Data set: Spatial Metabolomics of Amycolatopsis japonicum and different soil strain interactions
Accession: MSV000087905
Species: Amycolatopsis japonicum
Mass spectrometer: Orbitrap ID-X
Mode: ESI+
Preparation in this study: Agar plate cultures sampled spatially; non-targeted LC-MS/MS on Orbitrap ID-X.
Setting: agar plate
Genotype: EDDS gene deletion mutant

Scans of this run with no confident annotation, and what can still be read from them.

add_spectrum(spectrum_id="S1", precursor_mz=430.1396, precursor_charge="1+", rt_s=147, mass_to_charge=[69.0332, 70.0647, 77.0218, 85.0281, 86.0961, 97.0282, 98.0316, 110.0712, 120.0806, 124.0868, 132.1017, 134.0961, 136.0617, 137.0649, 141.0657, 145.0315, 146.0348, 147.0274, 148.0310, 156.0766, 159.0765, 163.0421, 165.0380, 166.0414, 187.0712, 201.1233, 247.1288, 301.0966], y=[0.04, 0.04, 0.07, 0.03, 0.07, 0.19, 0.08, 0.04, 0.04, 0.04, 0.03, 0.07, 1.00, 0.36, 0.04, 0.04, 0.04, 0.15, 0.07, 0.06, 0.04, 0.06, 0.15, 0.08, 0.05, 0.04, 0.04, 0.03], annotation=["", "", "", "", "C5H12N+", "C5H5O2+", "", "C5H8N3+", "C8H10N+", "C6H10N3+", "", "C9H12N+", "C5H6N5+", "", "", "C6H9O2S+", "C7H4N3O+", "", "", "C6H10N3O2+", "", "C6H11O3S+", "", "", "C7H11N2O4+", "C9H17N2O3+", "C10H19N2O5+", ""])
ID: C16H24N5O7S+; most likely C16H23N5O7S as [M+H]+. No structure assigned. This scan alone may not settle the call. Confidence 0.84.
Structure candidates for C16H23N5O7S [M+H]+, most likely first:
CSCC1OC(n2cnc3c(NC4OC(CO)C(O)C4O)ncnc32)C(O)C1O (in silico) (0.16)
something else (0.84)

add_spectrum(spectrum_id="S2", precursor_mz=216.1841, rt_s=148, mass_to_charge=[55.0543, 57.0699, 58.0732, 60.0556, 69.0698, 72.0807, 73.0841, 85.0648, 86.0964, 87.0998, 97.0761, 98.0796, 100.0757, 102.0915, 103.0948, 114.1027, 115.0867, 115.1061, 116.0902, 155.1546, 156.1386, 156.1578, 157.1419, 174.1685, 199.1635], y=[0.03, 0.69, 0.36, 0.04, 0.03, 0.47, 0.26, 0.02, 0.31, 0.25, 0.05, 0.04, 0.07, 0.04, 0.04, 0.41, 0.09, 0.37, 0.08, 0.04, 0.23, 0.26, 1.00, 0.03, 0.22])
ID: Small ions: 156.1386 C9H18NO+.

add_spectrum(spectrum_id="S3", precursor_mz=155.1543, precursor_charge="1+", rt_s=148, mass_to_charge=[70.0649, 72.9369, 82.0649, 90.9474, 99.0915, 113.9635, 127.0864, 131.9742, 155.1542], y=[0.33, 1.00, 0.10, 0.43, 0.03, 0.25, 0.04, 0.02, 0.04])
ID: Best ion formula, uncertain: C9H19N2+. May be an in-source fragment. Some main peaks are unassigned, so the spectrum may be mixed.

add_spectrum(spectrum_id="S4", precursor_mz=319.1501, precursor_charge="1+", rt_s=148, mass_to_charge=[58.0649, 74.0597, 84.0441, 86.0597, 86.0962, 101.0230, 102.0547, 102.0911, 114.0548, 130.0497, 140.0705, 148.0967, 168.0656, 170.0813, 172.0605, 185.0921, 211.1081, 214.1077, 227.1031, 229.1187, 231.0980, 273.1090], y=[0.49, 0.05, 0.31, 0.04, 0.03, 0.03, 0.21, 0.31, 0.02, 1.00, 0.05, 0.36, 0.11, 0.19, 0.03, 0.03, 0.02, 0.03, 0.03, 0.07, 0.04, 0.03], annotation=["C3H8N+", "C3H8NO+", "C4H6NO+", "", "", "", "C4H8NO2+", "C5H12NO+", "", "C5H8NO3+", "C7H10NO2+", "C6H14NO3+", "C8H10NO3+", "C8H12NO3+", "", "", "", "", "", "C10H17N2O4+ (C3H6O3 lost)", "", ""])
ID: C13H23N2O7+; most likely C13H22N2O7 as [M+H]+. No structure assigned. Confidence 0.88.

add_spectrum(spectrum_id="S5", precursor_mz=238.0712, precursor_charge="1+", rt_s=149, mass_to_charge=[68.0492, 79.0540, 81.0332, 84.0441, 96.0442, 97.0284, 105.0697, 107.0489, 114.0548, 132.0807, 135.0442, 142.0499, 164.0707, 192.1021], y=[0.35, 0.03, 0.12, 0.83, 0.12, 0.03, 0.03, 0.09, 1.00, 0.16, 0.02, 0.35, 0.13, 0.08], annotation=["C4H6N+", "", "C5H5O+", "C4H6NO+", "C5H6NO+", "", "", "C7H7O+", "C5H8NO2+", "C9H10N+", "", "C6H8NO3+ (C5H4O2 lost)", "C9H10NO2+ (C2H2O3 lost)", ""])
ID: Tentatively O=C(CN1C(=O)CCC1C(=O)O)c1ccco1 (C11H11NO5, [M+H]+). Likely class: Carboxylic acids and derivatives. Confidence 0.53.
Structure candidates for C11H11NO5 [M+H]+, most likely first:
O=C(CN1C(=O)CCC1C(=O)O)c1ccco1 (0.53)
something else (0.47)

add_spectrum(spectrum_id="S6", precursor_mz=394.1974, precursor_charge="1+", rt_s=149, mass_to_charge=[70.0648, 88.0389, 88.0753, 102.0546, 114.0547, 116.0338, 120.0804, 129.0695, 134.0808, 134.0958, 146.0961, 175.1076, 178.0863, 190.0860, 249.1234, 261.1233, 316.1652, 394.1978], y=[0.09, 0.18, 0.02, 0.06, 0.02, 0.04, 0.26, 0.05, 0.07, 0.04, 1.00, 0.04, 0.03, 0.10, 0.07, 0.25, 0.02, 0.03], annotation=["C4H8N+", "C3H6NO2+", "", "C4H8NO2+", "", "", "C8H10N+", "C10H9+", "C5H12NO3+", "", "C10H12N+", "", "", "C11H12NO2+", "C13H17N2O3+", "C14H17N2O3+", "", "precursor"])
ID: Best ion formula, uncertain: C19H28N3O6+. Confidence 0.51.

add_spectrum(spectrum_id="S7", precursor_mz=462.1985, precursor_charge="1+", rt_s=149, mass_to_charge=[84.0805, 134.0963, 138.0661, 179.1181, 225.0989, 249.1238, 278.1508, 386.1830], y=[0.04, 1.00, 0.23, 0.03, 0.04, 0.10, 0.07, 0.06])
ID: Small ions: 138.0661 C6H8N3O+, 134.0963 C9H12N+. Tentative formulas, best first: C21H28N5O7+ 0.43.

add_spectrum(spectrum_id="S8", precursor_mz=426.1774, precursor_charge="1+", rt_s=151, mass_to_charge=[70.0649, 72.0807, 83.0606, 84.0808, 95.0602, 107.0605, 109.0760, 110.0711, 111.0552, 124.0868, 134.0966, 136.0869, 146.0712, 152.0820, 181.0844, 203.1186, 215.1186, 217.0968, 231.1137, 244.1447, 255.1150, 260.1395, 272.1404, 273.1232, 323.1519, 354.1931, 364.1772, 398.1851], y=[0.11, 0.05, 0.04, 0.07, 0.93, 0.06, 0.09, 0.35, 0.31, 1.00, 0.13, 0.96, 0.11, 0.08, 0.05, 0.07, 0.06, 0.05, 0.07, 0.05, 0.07, 0.34, 0.20, 0.04, 0.05, 0.39, 0.23, 0.05], annotation=["C4H8N+", "C4H10N+", "C4H7N2+", "C5H10N+", "C5H7N2+", "C6H7N2+", "C6H9N2+", "C5H8N3+", "C5H7N2O+", "C6H10N3+", "C9H12N+", "C7H10N3+", "C8H8N3+", "C7H10N3O+", "", "C12H15N2O+", "C13H15N2O+", "C12H13N2O2+", "", "C14H18N3O+", "", "C14H18N3O2+", "C17H20O3+•", "C15H17N2O3+", "", "C19H24N5O2+ (C2O3 lost)", "C20H22N5O2+ (CH2O3 lost)", ""])
ID: C21H24N5O5+; most likely C21H23N5O5 as [M+H]+. No structure assigned. Confidence 0.78.

add_spectrum(spectrum_id="S9", precursor_mz=408.1435, precursor_charge="1+", rt_s=152, mass_to_charge=[84.0443, 86.0600, 102.0549, 104.0528, 112.0394, 122.0600, 130.0499, 131.0161, 133.0318, 134.0965, 135.0999, 150.0583, 153.0657, 168.0656, 170.0636, 181.0610, 196.0607, 199.0713, 216.0691, 241.0818, 262.0742, 279.1011], y=[0.19, 0.04, 0.17, 0.36, 0.09, 0.13, 0.25, 0.03, 0.55, 0.05, 0.03, 1.00, 0.03, 0.21, 0.05, 0.02, 0.02, 0.08, 0.26, 0.04, 0.11, 0.31], annotation=["C4H6NO+", "", "C4H8NO2+", "C4H10NS+", "C5H6NO2+", "C7H8NO+", "C5H8NO3+", "", "C5H9O2S+", "C9H12N+", "", "C5H12NO2S+", "", "C8H10NO3+", "C8H12NOS+", "", "", "C8H11N2O4+", "C9H14NO3S+", "", "C10H16NO5S+", "C10H19N2O5S+"])
ID: Tentatively gamma-Glutamyl-gamma-glutamyl-methionine, CSCCC(NC(=O)CCC(NC(=O)CCC(N)C(=O)O)C(=O)O)C(=O)O (C15H25N3O8S, [M+H]+). Likely class: Carboxylic acids and derivatives. Confidence 0.53.
Structure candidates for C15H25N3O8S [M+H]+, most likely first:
gamma-Glutamyl-gamma-glutamyl-methionine, CSCCC(NC(=O)CCC(NC(=O)CCC(N)C(=O)O)C(=O)O)C(=O)O (0.53)
something else (0.47)

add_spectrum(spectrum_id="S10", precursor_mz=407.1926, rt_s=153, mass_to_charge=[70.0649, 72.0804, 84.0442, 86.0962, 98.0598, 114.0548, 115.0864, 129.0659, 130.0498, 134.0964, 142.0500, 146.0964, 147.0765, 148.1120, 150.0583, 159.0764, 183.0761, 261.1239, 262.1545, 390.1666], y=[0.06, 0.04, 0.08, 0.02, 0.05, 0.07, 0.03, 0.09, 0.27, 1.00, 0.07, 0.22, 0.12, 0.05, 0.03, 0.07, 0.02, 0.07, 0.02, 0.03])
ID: Tentative formulas, best first: C19H27N4O6+ 0.83. If right, neutral C19H26N4O6, [M+H]+. Assuming C19H27N4O6+: fragment formulas: 261.1239 C14H17N2O3+, 159.0764 C6H11N2O3+, 148.1120 C10H14N+, 147.0765 C5H11N2O3+, 146.0964 C10H12N+, 142.0500 C6H8NO3+, 134.0964 C9H12N+, 130.0498 C5H8NO3+, 129.0659 C5H9N2O2+, 114.0548 C5H8NO2+, 98.0598 C5H8NO+, 84.0442 C4H6NO+, 70.0649 C4H8N+.

add_spectrum(spectrum_id="S11", precursor_mz=302.0673, precursor_charge="1+", rt_s=153, mass_to_charge=[70.0649, 72.0805, 84.0806, 86.0960, 102.0914, 126.0347, 126.0912, 134.0965, 153.0158, 171.0266, 172.0405, 236.9717, 256.0617, 284.0573, 302.0676], y=[0.21, 0.11, 0.20, 0.08, 0.06, 0.11, 0.13, 0.07, 0.30, 1.00, 0.78, 0.04, 0.21, 0.07, 0.48], annotation=["C4H8N+", "C4H10N+", "C5H10N+", "C5H12N+", "C5H12NO+", "C4H9NNaS+", "C7H12NO+", "C9H12N+", "C5H6NaO4+", "C5H8NaO5+", "C5H11NNaO2S+", "", "C9H15NNaO4S+ (CH2O2 lost)", "", "precursor"])
ID: Best ion formula, uncertain: C10H17NNaO6S+. Confidence 0.51.

add_spectrum(spectrum_id="S12", precursor_mz=173.0924, rt_s=153, mass_to_charge=[55.9343, 56.0495, 70.0649, 71.9290, 72.0806, 72.9369, 74.0599, 84.0441, 89.9397, 90.9031, 90.9475, 107.9502, 108.9506, 114.0910], y=[0.02, 0.02, 1.00, 0.04, 0.03, 0.21, 0.04, 0.04, 0.02, 0.04, 0.16, 0.03, 0.02, 0.05], annotation=["", "", "C4H8N+", "", "", "", "", "C4H6NO+ (C3H7NO2 lost)", "", "", "", "", "", "C6H12NO+ (CHNO2 lost)"])
ID: [M+H]+ of C7H12N2O3; a weak lead is H-pro-gly-oh, O=C(O)CNC(=O)C1CCCN1 or something close to it. Confidence 0.58.
Structure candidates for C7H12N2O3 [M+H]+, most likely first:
H-pro-gly-oh, O=C(O)CNC(=O)C1CCCN1 (0.58)
something else (0.42)

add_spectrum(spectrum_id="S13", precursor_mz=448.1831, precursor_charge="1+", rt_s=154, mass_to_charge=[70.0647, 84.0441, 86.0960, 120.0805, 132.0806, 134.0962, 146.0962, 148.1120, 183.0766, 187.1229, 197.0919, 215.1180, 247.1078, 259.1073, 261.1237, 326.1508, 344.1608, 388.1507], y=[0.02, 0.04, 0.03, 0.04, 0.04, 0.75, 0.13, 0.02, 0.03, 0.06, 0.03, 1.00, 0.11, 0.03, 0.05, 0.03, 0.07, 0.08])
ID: Small ions: 146.0962 C10H12N+, 134.0962 C9H12N+.

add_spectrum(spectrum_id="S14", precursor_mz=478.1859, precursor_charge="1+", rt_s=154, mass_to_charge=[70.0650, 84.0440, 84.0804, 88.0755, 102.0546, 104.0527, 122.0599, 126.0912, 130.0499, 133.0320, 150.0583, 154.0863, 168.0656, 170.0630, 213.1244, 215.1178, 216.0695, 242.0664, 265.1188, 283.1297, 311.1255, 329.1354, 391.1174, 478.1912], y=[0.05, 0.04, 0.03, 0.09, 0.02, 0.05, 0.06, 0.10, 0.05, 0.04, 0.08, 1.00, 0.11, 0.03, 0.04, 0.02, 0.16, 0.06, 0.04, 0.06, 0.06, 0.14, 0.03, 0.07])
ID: Small ions: 168.0656 C8H10NO3+, 154.0863 C8H12NO2+, 130.0499 C5H8NO3+, 126.0912 C7H12NO+, 122.0599 C7H8NO+, 88.0755 C4H10NO+, 70.0650 C4H8N+. Tentative formulas, best first: C19H32N3O9S+ 0.13; C22H33NNaO7S+ 0.11.

add_spectrum(spectrum_id="S15", precursor_mz=281.1134, rt_s=154, mass_to_charge=[56.0494, 57.0334, 57.0527, 61.0105, 70.0286, 85.0282, 86.0316, 88.0391, 91.0541, 95.0602, 102.0548, 103.0542, 104.0527, 105.0561, 119.0729, 120.0807, 130.0650, 131.0493, 133.0316, 134.0351, 134.0964, 135.0997, 150.0582, 151.0615, 166.0864, 172.0760, 175.0869, 200.0706], y=[0.48, 0.06, 0.16, 0.14, 0.05, 0.29, 0.17, 0.26, 0.12, 0.04, 0.05, 0.06, 0.18, 0.11, 0.06, 1.00, 0.05, 0.05, 0.20, 0.15, 0.39, 0.04, 0.10, 0.11, 0.24, 0.03, 0.13, 0.11], annotation=["C3H6N+", "C3H5O+", "", "", "C3H4NO+", "C4H5O2+", "", "C3H6NO2+", "C7H7+", "C5H7N2+", "C4H8NO2+", "C8H7+", "", "", "", "C8H10N+", "C9H8N+", "C9H7O+", "", "", "C9H12N+", "", "", "", "C9H12NO2+", "", "C10H11N2O+", "C12H10NO2+ (CH7NO3 lost)"])
ID: [M+H]+ of C13H16N2O5; a weak lead is Asp-Phe, NC(CC(=O)O)C(=O)NC(Cc1ccccc1)C(=O)O or something close to it. Likely class: Carboxylic acids and derivatives. Confidence 0.58.
Structure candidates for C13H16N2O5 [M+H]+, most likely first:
Asp-Phe, NC(CC(=O)O)C(=O)NC(Cc1ccccc1)C(=O)O (0.58)
H-phe-asp-oh, NC(Cc1ccccc1)C(=O)NC(CC(=O)O)C(=O)O (0.15)
something else (0.27)

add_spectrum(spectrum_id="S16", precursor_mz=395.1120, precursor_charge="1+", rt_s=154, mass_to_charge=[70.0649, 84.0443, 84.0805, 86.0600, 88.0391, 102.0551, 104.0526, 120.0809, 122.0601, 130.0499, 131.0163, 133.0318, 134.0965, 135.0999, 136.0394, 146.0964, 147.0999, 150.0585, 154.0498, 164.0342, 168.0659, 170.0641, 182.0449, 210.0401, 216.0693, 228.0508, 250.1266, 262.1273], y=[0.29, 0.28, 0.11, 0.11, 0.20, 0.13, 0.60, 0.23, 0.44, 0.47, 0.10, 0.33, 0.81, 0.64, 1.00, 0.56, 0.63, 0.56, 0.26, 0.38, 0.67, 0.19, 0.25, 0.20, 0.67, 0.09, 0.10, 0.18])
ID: Small ions: 168.0659 C8H10NO3+, 154.0498 C7H8NO3+, 146.0964 C10H12N+, 134.0965 C9H12N+, 130.0499 C5H8NO3+, 122.0601 C7H8NO+, 120.0809 C8H10N+, 102.0551 C4H8NO2+, 88.0391 C3H6NO2+, 86.0600 C4H8NO+, 84.0805 C5H10N+, 84.0443 C4H6NO+, 70.0649 C4H8N+. Possible markers: 120.0809 (phenylalanine immonium), 84.0443 (glutamate or glutamine fragment), 70.0649 (proline immonium). Tentative formulas, best first: C14H23N2O9S+ 0.48.

add_spectrum(spectrum_id="S17", precursor_mz=380.1816, precursor_charge="1+", rt_s=155, mass_to_charge=[70.0649, 72.0444, 72.0805, 84.0441, 84.0806, 86.0598, 88.0391, 100.0393, 102.0550, 106.0487, 120.0559, 120.0654, 120.0808, 122.0599, 130.0499, 133.0316, 134.0965, 135.0275, 146.0965, 148.1123, 149.1075, 150.0585, 152.0542, 168.0658, 218.0654, 219.1498, 249.1227, 281.1004], y=[0.21, 0.08, 0.32, 0.27, 0.10, 0.07, 0.11, 0.22, 0.17, 0.21, 0.07, 0.08, 0.57, 0.17, 0.23, 0.09, 1.00, 0.26, 0.28, 0.07, 0.34, 0.17, 0.47, 0.23, 0.17, 0.18, 0.08, 0.08], annotation=["C4H8N+", "C3H6NO+", "C4H10N+", "C4H6NO+", "C5H10N+", "C4H8NO+", "C3H6NO2+", "C4H6NO2+", "C4H8NO2+", "", "C6H6N3+", "C4H10NO3+", "C8H10N+", "C7H8NO+", "C5H8NO3+", "", "C9H12N+", "", "C10H12N+", "C10H14N+", "C9H13N2+", "", "C4H10NO5+", "C8H10NO3+", "C8H12NO6+", "C13H19N2O+", "C13H17N2O3+", ""])
ID: Best ion formula, uncertain: C18H26N3O6+. Confidence 0.57.

add_spectrum(spectrum_id="S18", precursor_mz=293.1168, precursor_charge="1+", rt_s=156, mass_to_charge=[61.0106, 70.0651, 84.0807, 85.0396, 86.0962, 90.0370, 91.0208, 91.0539, 105.0696, 112.0209, 113.1072, 116.0343, 119.0729, 120.0807, 132.1021, 134.0267, 134.0962, 141.1021, 146.0966, 156.0108, 162.0219, 167.9796, 172.1125, 174.0950, 190.1228, 202.0894], y=[0.08, 0.07, 0.07, 0.05, 1.00, 0.25, 0.04, 0.03, 0.04, 0.06, 0.09, 0.09, 0.16, 0.24, 0.08, 0.03, 0.05, 0.12, 0.04, 0.03, 0.10, 0.03, 0.06, 0.10, 0.50, 0.10], annotation=["C2H5S+", "C4H8N+", "C5H10N+", "C3H5N2O+", "C5H12N+", "C3H8NS+", "C3H7OS+", "", "", "C5H6NS+", "C6H13N2+", "C4H6NO3+", "C8H9N+•", "C8H10N+", "C6H14NO2+", "", "C9H12N+", "C7H13N2O+", "C10H12N+", "", "C5H8NO3S+", "", "", "C8H16NOS+", "", "C9H16NO2S+ (C2H5NO3 lost)"])
ID: Best ion formula, uncertain: C11H21N2O5S+. Likely class: Carboxylic acids and derivatives. Confidence 0.51.

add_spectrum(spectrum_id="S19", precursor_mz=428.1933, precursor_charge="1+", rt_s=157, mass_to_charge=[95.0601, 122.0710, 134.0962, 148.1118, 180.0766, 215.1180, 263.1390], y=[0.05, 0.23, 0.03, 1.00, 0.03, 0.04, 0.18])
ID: Tentative formulas, best first: C21H26N5O5+ 0.66. If right, neutral C21H25N5O5, [M+H]+. Assuming C21H26N5O5+: assigned ions: 263.1390 C14H19N2O3+, 215.1180 C13H15N2O+, 148.1118 C10H14N+, 122.0710 C6H8N3+, 95.0601 C5H7N2+.
